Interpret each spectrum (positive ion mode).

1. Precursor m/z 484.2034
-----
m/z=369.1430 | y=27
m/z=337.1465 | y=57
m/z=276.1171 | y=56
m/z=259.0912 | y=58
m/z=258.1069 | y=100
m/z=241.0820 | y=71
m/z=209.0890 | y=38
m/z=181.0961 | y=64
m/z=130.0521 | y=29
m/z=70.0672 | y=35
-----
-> Ion formula probably C20H30N5O9+. (p = 0.53). Eluted at 104 s.
Peak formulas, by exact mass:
  130.0521 = C8H6N2+•
  181.0961 = C7H11N5O+•
  209.0890 = C5H13N4O5+
  241.0820 = C10H13N2O5+
  276.1171 = C5H18N5O8+
Ranked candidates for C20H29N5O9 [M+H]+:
  NC(=O)CCC(NC(=O)C1CCCN1C(=O)C1CCC(=O)N1)C(=O)NC(CCC(=O)O)C(=O)O (in silico), p=10%
  NC(=O)CCC(NC(=O)C(CCC(=O)O)NC(=O)C1CCCN1C(=O)C1CCC(=O)N1)C(=O)O (in silico), p=3%
  something else, p=87%

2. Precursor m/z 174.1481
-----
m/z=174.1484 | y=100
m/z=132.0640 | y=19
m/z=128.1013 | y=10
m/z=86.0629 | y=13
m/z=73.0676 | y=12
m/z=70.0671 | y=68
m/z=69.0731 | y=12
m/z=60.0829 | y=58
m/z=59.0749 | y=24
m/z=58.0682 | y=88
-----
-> The ion is C9H20NO2+. This scan alone may not settle the call. Some main peaks are unassigned, so the spectrum may be mixed. Eluted at 105 s.

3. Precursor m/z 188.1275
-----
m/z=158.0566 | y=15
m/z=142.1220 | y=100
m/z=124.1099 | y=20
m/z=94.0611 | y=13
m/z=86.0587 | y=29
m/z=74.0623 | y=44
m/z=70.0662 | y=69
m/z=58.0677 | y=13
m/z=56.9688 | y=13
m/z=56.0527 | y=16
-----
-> C9H18NO3+; most likely C9H17NO3 as [M+H]+. No structure assigned. Eluted at 105 s.

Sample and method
Source given for the study: vinegar
Acquired on: Agilent 5977B,  TripleTOF5600
Material: commercial vinegar
Data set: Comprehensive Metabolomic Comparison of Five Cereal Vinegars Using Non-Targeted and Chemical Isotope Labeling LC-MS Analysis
